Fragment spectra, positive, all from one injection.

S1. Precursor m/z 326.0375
mass:70.066; I:100.0; annotation:C4H8N+
mass:84.081; I:13.9
mass:86.097; I:21.7
mass:88.040; I:7.0; annotation:C3H6NO2+
mass:114.055; I:8.4; annotation:C5H8NO2+
mass:116.071; I:8.3
mass:120.081; I:13.0; annotation:C8H10N+
mass:129.103; I:16.4
mass:159.077; I:11.6
mass:183.113; I:18.7
mass:211.108; I:15.5
mass:212.092; I:8.6
mass:213.124; I:13.2
mass:232.029; I:5.8; annotation:C9H6N5OS+ (loss of C2H6O2S)
mass:233.037; I:18.0; annotation:C9H7N5OS+•
mass:260.024; I:13.0; annotation:C10H6N5O2S+ (loss of CH6OS)
mass:261.032; I:24.6; annotation:C10H7N5O2S+•
mass:279.025; I:6.0
mass:295.020; I:7.2
mass:308.028; I:55.6; annotation:C11H10N5O2S2+ (loss of H2O)
mass:309.145; I:33.3
mass:326.038; I:47.7; annotation:precursor
-> [M+H]+ of C11H11N5O3S2; best candidate, uncertain: Urothion, CSc1c(C(O)CO)sc2nc3nc(N)[nH]c(=O)c3nc12. A better scan would help confirm this. It comes off at 9.0 min.
Chance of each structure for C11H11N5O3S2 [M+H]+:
  Urothion, CSc1c(C(O)CO)sc2nc3nc(N)[nH]c(=O)c3nc12 0.69
  not listed 0.31

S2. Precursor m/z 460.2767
mass:70.066; I:16.6; annotation:C4H8N+
mass:72.081; I:41.1; annotation:C4H10N+
mass:74.061; I:16.8; annotation:C3H8NO+
mass:84.081; I:7.2; annotation:C5H10N+
mass:86.097; I:100.0; annotation:C5H12N+
mass:110.072; I:6.0; annotation:C5H8N3+
mass:116.071; I:9.3; annotation:C5H10NO2+
mass:120.081; I:5.8; annotation:C8H10N+
mass:129.103; I:6.0; annotation:C6H13N2O+
mass:143.118; I:7.1; annotation:C7H15N2O+
mass:157.134; I:23.4; annotation:C8H17N2O+
mass:173.129; I:41.8; annotation:C8H17N2O2+
mass:183.113; I:7.8; annotation:C9H15N2O2+
mass:185.129; I:11.6; annotation:C9H17N2O2+
mass:187.144; I:11.5; annotation:C9H19N2O2+
mass:197.129; I:6.5; annotation:C10H17N2O2+
mass:201.124; I:30.2; annotation:C9H17N2O3+
mass:215.139; I:12.6; annotation:C10H19N2O3+
mass:233.150; I:10.0; annotation:C10H21N2O4+
mass:243.134; I:5.6
mass:254.150; I:16.1; annotation:C12H20N3O3+
mass:272.161; I:7.6; annotation:C12H22N3O4+ (loss of C8H16N2O3)
-> Likely formula C20H37N5O7 ([M+H]+, ion C20H38N5O7+). It comes off at 9.0 min.

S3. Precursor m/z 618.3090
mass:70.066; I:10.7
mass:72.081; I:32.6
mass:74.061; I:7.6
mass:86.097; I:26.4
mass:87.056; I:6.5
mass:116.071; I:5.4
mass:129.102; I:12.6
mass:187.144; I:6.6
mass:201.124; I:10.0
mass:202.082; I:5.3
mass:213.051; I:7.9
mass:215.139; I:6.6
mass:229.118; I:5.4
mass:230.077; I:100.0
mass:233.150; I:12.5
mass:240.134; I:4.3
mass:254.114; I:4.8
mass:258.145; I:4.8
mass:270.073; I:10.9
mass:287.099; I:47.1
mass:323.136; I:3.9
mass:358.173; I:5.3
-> Low-mass fragments fit 116.071 C5H10NO2+, 87.056 C3H7N2O+, 86.097 C5H12N+, 74.061 C3H8NO+, 72.081 C4H10N+, 70.066 C4H8N+. It comes off at 9.1 min.

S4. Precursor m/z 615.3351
mass:70.066; I:14.7; annotation:C4H8N+
mass:72.081; I:100.0; annotation:C4H10N+
mass:74.061; I:14.9; annotation:C3H8NO+
mass:86.097; I:21.8; annotation:C5H12N+
mass:116.071; I:55.0; annotation:C5H10NO2+
mass:129.102; I:67.5; annotation:C6H13N2O+
mass:157.097; I:17.2; annotation:C7H13N2O2+
mass:197.129; I:19.4; annotation:C10H17N2O2+
mass:199.108; I:12.9; annotation:C9H15N2O3+
mass:201.123; I:22.3; annotation:C9H17N2O3+
mass:215.139; I:42.6; annotation:C10H19N2O3+
mass:217.118; I:56.7
mass:225.123; I:60.7
mass:231.097; I:9.9
mass:240.134; I:17.6
mass:243.134; I:18.5
mass:254.150; I:27.0
mass:258.145; I:39.5
mass:282.145; I:12.2
mass:300.155; I:31.3
mass:353.218; I:25.0
mass:371.229; I:10.3
-> Likely formula C27H46N6O10 ([M+H]+, ion C27H47N6O10+). It comes off at 9.1 min.

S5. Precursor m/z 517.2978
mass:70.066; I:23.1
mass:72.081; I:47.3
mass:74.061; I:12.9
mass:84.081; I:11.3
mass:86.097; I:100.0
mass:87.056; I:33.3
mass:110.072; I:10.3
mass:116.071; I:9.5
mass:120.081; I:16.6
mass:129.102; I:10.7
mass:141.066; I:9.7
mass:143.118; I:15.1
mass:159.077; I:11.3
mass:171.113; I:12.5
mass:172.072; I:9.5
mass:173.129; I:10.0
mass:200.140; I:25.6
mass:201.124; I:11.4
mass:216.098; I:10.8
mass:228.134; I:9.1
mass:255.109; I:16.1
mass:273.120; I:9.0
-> Low-mass fragments fit 172.072 C6H10N3O3+, 159.077 C6H11N2O3+, 141.066 C6H9N2O2+, 120.081 C8H10N+, 116.071 C5H10NO2+, 110.072 C5H8N3+, 87.056 C3H7N2O+, 86.097 C5H12N+, 84.081 C5H10N+, 74.061 C3H8NO+, 72.081 C4H10N+, 70.066 C4H8N+. It comes off at 9.1 min.

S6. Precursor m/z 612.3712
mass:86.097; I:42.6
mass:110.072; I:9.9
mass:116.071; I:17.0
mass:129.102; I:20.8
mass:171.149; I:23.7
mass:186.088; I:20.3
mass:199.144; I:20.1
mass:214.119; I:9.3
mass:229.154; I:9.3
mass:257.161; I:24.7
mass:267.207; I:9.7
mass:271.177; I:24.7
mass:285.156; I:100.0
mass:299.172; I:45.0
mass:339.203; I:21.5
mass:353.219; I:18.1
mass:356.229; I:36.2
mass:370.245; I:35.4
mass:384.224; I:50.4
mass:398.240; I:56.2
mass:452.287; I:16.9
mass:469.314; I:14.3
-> Low-mass fragments fit 116.071 C5H10NO2+, 110.072 C5H8N3+, 86.097 C5H12N+. It comes off at 9.1 min.

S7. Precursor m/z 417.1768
mass:70.066; I:100.0; annotation:C4H8N+
mass:72.081; I:7.4; annotation:C4H10N+
mass:84.081; I:2.9
mass:86.097; I:27.9; annotation:C5H12N+
mass:120.081; I:2.3
mass:127.087; I:2.4
mass:129.103; I:5.9; annotation:C6H13N2O+
mass:130.065; I:2.7
mass:141.102; I:3.6
mass:143.118; I:4.4; annotation:C7H15N2O+
mass:159.092; I:5.6; annotation:C10H11N2+
mass:171.113; I:2.7
mass:173.129; I:2.6
mass:185.092; I:25.7; annotation:C8H13N2O3+
mass:188.071; I:12.9; annotation:C11H10NO2+
mass:197.129; I:2.1
mass:205.098; I:6.6; annotation:C11H13N2O2+
mass:213.087; I:16.2; annotation:C9H13N2O4+
mass:274.118; I:2.7
mass:285.087; I:2.4
mass:302.114; I:3.2
mass:320.125; I:7.7; annotation:C15H18N3O5+ (loss of C5H7NO)
-> [M+H]+ of C20H24N4O6; probably O=C(O)CC(NC(=O)C1CCCN1)C(=O)NC(Cc1c[nH]c2ccccc12)C(=O)O or a near isomer. Class: Carboxylic acids and derivatives. It comes off at 9.1 min.
Chance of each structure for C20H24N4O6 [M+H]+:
  O=C(O)CC(NC(=O)C1CCCN1)C(=O)NC(Cc1c[nH]c2ccccc12)C(=O)O 0.72
  not listed 0.28

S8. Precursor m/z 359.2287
mass:69.071; I:2.9
mass:70.066; I:11.5; annotation:C4H8N+
mass:84.081; I:3.4
mass:85.040; I:2.9
mass:86.097; I:97.5; annotation:C5H12N+
mass:87.056; I:4.2; annotation:C3H7N2O+
mass:88.040; I:3.0
mass:98.024; I:2.5
mass:116.071; I:16.6; annotation:C5H10NO2+
mass:120.081; I:3.5
mass:132.081; I:6.6; annotation:C9H10N+
mass:132.102; I:9.0; annotation:C6H14NO2+
mass:141.102; I:14.0; annotation:C7H13N2O+
mass:155.118; I:26.3; annotation:C8H15N2O+
mass:166.086; I:4.3; annotation:C9H12NO2+ (loss of C7H19N3O3)
mass:183.113; I:29.6; annotation:C9H15N2O2+ (loss of C7H16N2O3)
mass:187.087; I:6.2; annotation:C11H11N2O+ (loss of C5H20N2O4)
mass:200.139; I:100.0; annotation:C9H18N3O2+ (loss of C7H13NO3)
mass:216.113; I:6.6
mass:217.134; I:3.3
mass:228.135; I:4.4; annotation:C10H18N3O3+ (loss of C6H13NO2)
mass:325.176; I:4.9
-> Tentatively Asn-Leu-Ile, CCC(C)C(NC(=O)C(CC(C)C)NC(=O)C(N)CC(N)=O)C(=O)O or a related isomer (C16H30N4O5, [M+H]+). Class: Polypeptides. It comes off at 9.1 min.

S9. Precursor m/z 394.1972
mass:55.055; I:3.1
mass:70.066; I:3.9
mass:72.081; I:100.0; annotation:C4H10N+
mass:84.045; I:4.7; annotation:C4H6NO+
mass:84.081; I:2.2
mass:86.097; I:22.6; annotation:C5H12N+
mass:102.055; I:19.2; annotation:C4H8NO2+
mass:116.071; I:1.5
mass:120.081; I:24.2; annotation:C8H10N+
mass:129.102; I:1.5
mass:136.076; I:15.7; annotation:C8H10NO+
mass:143.118; I:1.5
mass:156.102; I:2.1
mass:166.086; I:20.3; annotation:C9H12NO2+
mass:183.113; I:7.7; annotation:C9H15N2O2+
mass:201.123; I:60.3; annotation:C9H17N2O3+ (loss of C10H11NO3)
mass:229.118; I:10.4; annotation:C10H17N2O4+ (loss of C9H11NO2)
mass:231.113; I:12.2; annotation:C13H15N2O2+ (loss of C6H13NO4)
mass:233.165; I:2.4
mass:249.160; I:6.6; annotation:C14H21N2O2+ (loss of C5H7NO4)
mass:259.108; I:1.4
mass:277.118; I:17.3; annotation:C14H17N2O4+ (loss of C5H11NO2)
-> [M+H]+ of C19H27N3O6; probably Val-Glu-Phe, CC(C)C(N)C(=O)NC(CCC(=O)O)C(=O)NC(Cc1ccccc1)C(=O)O or a near isomer. Class: Carboxylic acids and derivatives. It comes off at 9.1 min.
Chance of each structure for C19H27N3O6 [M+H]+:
  Val-Glu-Phe, CC(C)C(N)C(=O)NC(CCC(=O)O)C(=O)NC(Cc1ccccc1)C(=O)O 0.70
  not listed 0.30

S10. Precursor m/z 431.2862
mass:70.066; I:27.8; annotation:C4H8N+
mass:72.081; I:65.6; annotation:C4H10N+
mass:86.097; I:100.0; annotation:C5H12N+
mass:87.100; I:5.5
mass:116.071; I:9.6; annotation:C5H10NO2+
mass:130.065; I:6.1; annotation:C9H8N+
mass:132.102; I:8.4; annotation:C6H14NO2+
mass:143.118; I:9.6; annotation:C7H15N2O+
mass:159.092; I:7.2; annotation:C10H11N2+
mass:170.060; I:16.0; annotation:C11H8NO+
mass:171.113; I:7.6; annotation:C8H15N2O2+
mass:171.149; I:7.4; annotation:C9H19N2O+
mass:187.072; I:7.6; annotation:C7H11N2O4+
mass:187.108; I:18.3; annotation:C8H15N2O3+
mass:187.144; I:78.7; annotation:C9H19N2O2+
mass:199.108; I:9.4; annotation:C9H15N2O3+
mass:215.105; I:15.5; annotation:C9H15N2O4+
mass:215.139; I:60.4; annotation:C10H19N2O3+
mass:217.155; I:36.4; annotation:C10H21N2O3+
mass:227.102; I:5.8
mass:243.134; I:9.8; annotation:C11H19N2O4+ (loss of C9H20N2O2)
mass:245.113; I:17.1; annotation:C10H17N2O5+ (loss of C10H22N2O)
-> Ion formula probably C20H39N4O6+. It comes off at 9.1 min.

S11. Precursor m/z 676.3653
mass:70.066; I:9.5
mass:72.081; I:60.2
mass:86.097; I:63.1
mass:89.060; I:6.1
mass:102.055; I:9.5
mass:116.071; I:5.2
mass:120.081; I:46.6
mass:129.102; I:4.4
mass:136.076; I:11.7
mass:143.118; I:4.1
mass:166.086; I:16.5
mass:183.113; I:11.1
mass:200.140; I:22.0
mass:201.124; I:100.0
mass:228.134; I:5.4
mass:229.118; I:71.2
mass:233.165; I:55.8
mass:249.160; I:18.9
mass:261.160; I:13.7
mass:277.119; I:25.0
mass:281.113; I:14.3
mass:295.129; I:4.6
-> Low-mass fragments fit 120.081 C8H10N+, 116.071 C5H10NO2+, 102.055 C4H8NO2+, 89.060 C4H9O2+, 86.097 C5H12N+, 72.081 C4H10N+, 70.066 C4H8N+. It comes off at 9.1 min.

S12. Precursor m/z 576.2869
mass:84.045; I:3.2
mass:86.097; I:21.2; annotation:C5H12N+
mass:89.060; I:2.6
mass:102.055; I:12.8; annotation:C4H8NO2+
mass:120.066; I:14.7; annotation:C4H10NO3+
mass:127.087; I:2.6
mass:142.086; I:2.4
mass:169.097; I:2.5
mass:187.108; I:100.0
mass:197.128; I:6.8; annotation:C10H17N2O2+
mass:201.123; I:4.7; annotation:C9H17N2O3+
mass:213.087; I:1.9
mass:215.103; I:79.5
mass:215.137; I:21.4
mass:225.123; I:4.3
mass:229.118; I:3.3
mass:233.149; I:6.6
mass:243.134; I:6.9
mass:316.151; I:2.8
mass:326.170; I:12.9
mass:344.145; I:28.6
mass:344.180; I:2.1
-> Likely formula C24H41N5O11 ([M+H]+, ion C24H42N5O11+). It comes off at 9.1 min.
Chance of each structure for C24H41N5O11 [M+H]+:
  CC(C)CC(NC(=O)C(CCC(=O)O)NC(=O)C(NC(=O)C(N)CC(=O)O)C(C)C)C(=O)NC(C(=O)O)C(C)O (in silico) 0.11
  not listed 0.89

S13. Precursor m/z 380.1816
mass:70.066; I:12.7; annotation:C4H8N+
mass:72.081; I:100.0; annotation:C4H10N+
mass:84.081; I:11.7; annotation:C5H10N+
mass:86.097; I:30.6; annotation:C5H12N+
mass:116.071; I:9.5; annotation:C5H10NO2+
mass:120.081; I:52.0; annotation:C8H10N+
mass:129.102; I:95.9; annotation:C6H13N2O+
mass:130.106; I:21.0
mass:157.097; I:26.4; annotation:C7H13N2O2+
mass:166.086; I:77.5; annotation:C9H12NO2+
mass:167.090; I:16.2
mass:169.097; I:25.9; annotation:C8H13N2O2+
mass:177.102; I:28.4; annotation:C10H13N2O+
mass:178.106; I:13.4
mass:187.108; I:34.4; annotation:C8H15N2O3+ (loss of C10H11NO3)
mass:215.103; I:21.4; annotation:C9H15N2O4+ (loss of C9H11NO2)
mass:223.108; I:41.1; annotation:C11H15N2O3+ (loss of C7H11NO3)
mass:224.111; I:21.8
mass:234.124; I:59.5; annotation:C12H16N3O2+ (loss of C6H10O4)
mass:235.108; I:8.0; annotation:C12H15N2O3+ (loss of C6H11NO3)
mass:260.103; I:9.5; annotation:C13H14N3O3+ (loss of C5H12O3)
mass:281.114; I:20.9; annotation:C13H17N2O5+ (loss of C5H9NO)
-> Likely formula C18H25N3O6 ([M+H]+, ion C18H26N3O6+). Class: Polypeptides. It comes off at 9.1 min.
Chance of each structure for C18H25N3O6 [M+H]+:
  Val-Asp-Phe, CC(C)C(N)C(=O)NC(CC(=O)O)C(=O)NC(Cc1ccccc1)C(=O)O 0.30
  not listed 0.70

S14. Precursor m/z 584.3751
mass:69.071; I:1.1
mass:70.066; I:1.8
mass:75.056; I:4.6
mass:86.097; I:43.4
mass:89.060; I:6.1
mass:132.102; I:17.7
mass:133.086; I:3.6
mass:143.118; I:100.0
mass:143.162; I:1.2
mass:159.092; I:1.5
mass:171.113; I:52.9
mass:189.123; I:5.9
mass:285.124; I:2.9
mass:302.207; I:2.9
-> Low-mass fragments fit 89.060 C4H9O2+, 86.097 C5H12N+. It comes off at 9.1 min.

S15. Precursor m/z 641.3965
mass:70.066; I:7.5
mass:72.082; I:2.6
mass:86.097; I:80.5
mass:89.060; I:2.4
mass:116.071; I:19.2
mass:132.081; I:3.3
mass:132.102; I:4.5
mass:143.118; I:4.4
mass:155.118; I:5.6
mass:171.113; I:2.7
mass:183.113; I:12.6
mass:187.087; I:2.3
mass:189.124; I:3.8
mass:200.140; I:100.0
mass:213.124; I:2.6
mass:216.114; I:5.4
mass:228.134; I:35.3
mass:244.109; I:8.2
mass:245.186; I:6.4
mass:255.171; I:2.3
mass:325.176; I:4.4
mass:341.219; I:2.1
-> Low-mass fragments fit 116.071 C5H10NO2+, 86.097 C5H12N+, 70.066 C4H8N+. It comes off at 9.1 min.

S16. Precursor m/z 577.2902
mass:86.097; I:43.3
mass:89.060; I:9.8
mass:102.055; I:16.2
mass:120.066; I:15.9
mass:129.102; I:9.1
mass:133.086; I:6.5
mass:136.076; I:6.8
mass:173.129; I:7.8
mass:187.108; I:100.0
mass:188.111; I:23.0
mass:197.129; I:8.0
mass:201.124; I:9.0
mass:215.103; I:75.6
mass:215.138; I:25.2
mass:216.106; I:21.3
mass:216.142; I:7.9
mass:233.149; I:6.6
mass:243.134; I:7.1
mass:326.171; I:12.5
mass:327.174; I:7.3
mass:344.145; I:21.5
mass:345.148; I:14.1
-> Likely formula C24H41N5O11 ([M+H]+, ion C24H42N5O11+). What was isolated is the M+1 isotope of that ion. It comes off at 9.1 min.

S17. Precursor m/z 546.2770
mass:70.066; I:36.7; annotation:C4H8N+
mass:72.081; I:53.0; annotation:C4H10N+
mass:84.045; I:9.1; annotation:C4H6NO+
mass:84.081; I:8.0; annotation:C5H10N+
mass:86.097; I:100.0; annotation:C5H12N+
mass:101.071; I:13.5; annotation:C4H9N2O+
mass:102.055; I:9.7; annotation:C4H8NO2+
mass:116.071; I:18.3; annotation:C5H10NO2+
mass:120.081; I:13.8; annotation:C8H10N+
mass:129.102; I:7.9; annotation:C6H13N2O+
mass:143.118; I:17.8; annotation:C7H15N2O+
mass:171.113; I:11.5; annotation:C8H15N2O2+
mass:187.072; I:7.4; annotation:C7H11N2O4+
mass:187.108; I:21.3; annotation:C8H15N2O3+
mass:187.144; I:11.8; annotation:C9H19N2O2+
mass:201.087; I:21.8; annotation:C8H13N2O4+
mass:201.124; I:74.9; annotation:C9H17N2O3+
mass:215.103; I:14.3; annotation:C9H15N2O4+
mass:215.139; I:15.1
mass:217.118; I:7.3
mass:221.129; I:9.5; annotation:C12H17N2O2+
mass:229.118; I:52.3; annotation:C10H17N2O4+
-> Likely formula C23H39N5O10 ([M+H]+, ion C23H40N5O10+). It comes off at 9.1 min.

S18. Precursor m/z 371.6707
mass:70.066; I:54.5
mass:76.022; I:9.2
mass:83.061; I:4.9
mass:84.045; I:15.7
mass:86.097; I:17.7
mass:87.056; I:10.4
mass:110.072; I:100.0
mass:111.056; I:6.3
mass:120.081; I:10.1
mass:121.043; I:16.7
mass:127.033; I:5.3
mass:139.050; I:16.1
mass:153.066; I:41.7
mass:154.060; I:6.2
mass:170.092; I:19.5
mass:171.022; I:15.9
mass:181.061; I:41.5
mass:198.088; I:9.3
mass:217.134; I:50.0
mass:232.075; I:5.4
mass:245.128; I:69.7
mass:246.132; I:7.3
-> Low-mass fragments fit 170.092 C7H12N3O2+, 139.050 C6H7N2O2+, 120.081 C8H10N+, 111.056 C5H7N2O+, 110.072 C5H8N3+, 87.056 C3H7N2O+, 86.097 C5H12N+, 84.045 C4H6NO+, 70.066 C4H8N+. It comes off at 9.1 min.

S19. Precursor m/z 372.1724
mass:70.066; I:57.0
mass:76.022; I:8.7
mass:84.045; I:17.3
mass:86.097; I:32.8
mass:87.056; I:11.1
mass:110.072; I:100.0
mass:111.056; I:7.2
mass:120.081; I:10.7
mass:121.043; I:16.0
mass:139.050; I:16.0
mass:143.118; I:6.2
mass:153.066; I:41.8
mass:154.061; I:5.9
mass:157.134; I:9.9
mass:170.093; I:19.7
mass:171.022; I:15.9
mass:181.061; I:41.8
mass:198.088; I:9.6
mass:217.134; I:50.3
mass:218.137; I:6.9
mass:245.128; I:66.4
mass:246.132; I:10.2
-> Low-mass fragments fit 170.093 C7H12N3O2+, 154.061 C6H8N3O2+, 139.050 C6H7N2O2+, 120.081 C8H10N+, 111.056 C5H7N2O+, 110.072 C5H8N3+, 87.056 C3H7N2O+, 86.097 C5H12N+, 84.045 C4H6NO+, 70.066 C4H8N+. It comes off at 9.1 min.

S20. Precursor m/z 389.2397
mass:70.066; I:5.4; annotation:C4H8N+
mass:72.082; I:3.7
mass:84.081; I:10.3; annotation:C5H10N+
mass:86.097; I:53.5; annotation:C5H12N+
mass:116.071; I:3.1
mass:120.081; I:100.0; annotation:C8H10N+
mass:121.084; I:5.5
mass:129.102; I:13.9; annotation:C6H13N2O+
mass:130.086; I:9.1; annotation:C6H12NO2+
mass:143.118; I:4.2; annotation:C7H15N2O+
mass:147.113; I:15.0; annotation:C6H15N2O2+
mass:171.113; I:3.4
mass:173.129; I:6.9; annotation:C8H17N2O2+
mass:187.072; I:8.8; annotation:C7H11N2O4+
mass:191.118; I:39.7; annotation:C11H15N2O+ (loss of C6H18N2O5)
mass:192.122; I:3.2
mass:201.124; I:3.2
mass:219.113; I:4.1
mass:246.124; I:2.9
mass:260.197; I:9.0; annotation:C12H26N3O3+ (loss of C5H7NO3)
mass:300.156; I:7.4; annotation:C13H22N3O5+ (loss of C4H11NO)
mass:334.140; I:3.3
-> Likely formula C17H32N4O6 ([M+H]+, ion C17H33N4O6+). Class: Polypeptides. A better scan would help confirm this. It comes off at 9.2 min.

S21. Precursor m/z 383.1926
mass:70.066; I:43.4; annotation:C4H8N+
mass:72.082; I:25.5; annotation:C4H10N+
mass:84.081; I:72.9; annotation:C5H10N+
mass:86.097; I:100.0; annotation:C5H12N+
mass:88.040; I:29.5; annotation:C3H6NO2+
mass:110.072; I:21.2; annotation:C5H8N3+
mass:116.071; I:19.6; annotation:C5H10NO2+
mass:120.081; I:32.3; annotation:C8H10N+
mass:129.103; I:65.1; annotation:C6H13N2O+
mass:130.087; I:31.5; annotation:C6H12NO2+
mass:132.102; I:12.7; annotation:C6H14NO2+
mass:136.076; I:9.1; annotation:C8H10NO+
mass:143.045; I:7.4; annotation:C5H7N2O3+
mass:143.118; I:8.1; annotation:C7H15N2O+
mass:147.113; I:17.2; annotation:C6H15N2O2+
mass:156.077; I:11.3; annotation:C6H10N3O2+
mass:159.077; I:9.0; annotation:C6H11N2O3+
mass:185.056; I:44.0; annotation:C7H9N2O4+ (loss of C10H18N2O2)
mass:186.124; I:16.7; annotation:C8H16N3O2+ (loss of C9H11NO4)
mass:203.067; I:17.4; annotation:C7H11N2O5+ (loss of C10H16N2O)
mass:231.062; I:12.4; annotation:C8H11N2O6+ (loss of C9H16N2)
mass:320.151; I:8.2
-> Ion formula probably C17H27N4O6+. It comes off at 9.2 min.

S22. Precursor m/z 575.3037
mass:70.066; I:6.4; annotation:C4H8N+
mass:72.081; I:47.2; annotation:C4H10N+
mass:74.061; I:5.2; annotation:C3H8NO+
mass:86.097; I:100.0; annotation:C5H12N+
mass:143.118; I:36.2; annotation:C7H15N2O+
mass:159.077; I:18.6; annotation:C6H11N2O3+
mass:171.113; I:50.0; annotation:C8H15N2O2+
mass:173.056; I:5.6; annotation:C6H9N2O4+
mass:183.113; I:8.5; annotation:C9H15N2O2+
mass:185.165; I:6.5; annotation:C10H21N2O+
mass:187.108; I:9.5; annotation:C8H15N2O3+
mass:187.144; I:30.7; annotation:C9H19N2O2+
mass:201.124; I:40.6; annotation:C9H17N2O3+
mass:215.104; I:5.1
mass:215.139; I:15.7; annotation:C10H19N2O3+
mass:229.118; I:10.9; annotation:C10H17N2O4+
mass:244.129; I:5.5; annotation:C10H18N3O4+
mass:272.124; I:8.0; annotation:C11H18N3O5+
mass:272.160; I:5.4
mass:286.140; I:44.6; annotation:C12H20N3O5+
mass:355.162; I:16.1
mass:373.172; I:4.9; annotation:C15H25N4O7+
-> Likely formula C24H42N6O10 ([M+H]+, ion C24H43N6O10+). It comes off at 9.2 min.

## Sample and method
Organism: Mus musculus
Acquired on: Q-Exactive
Study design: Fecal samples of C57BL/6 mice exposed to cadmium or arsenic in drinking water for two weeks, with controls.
Strain: C57BL/6
Material: feces
Method: nanoLC Q-Exactive positive DDA
Time: 2 weeks exposure
Medium: drinking water
Study: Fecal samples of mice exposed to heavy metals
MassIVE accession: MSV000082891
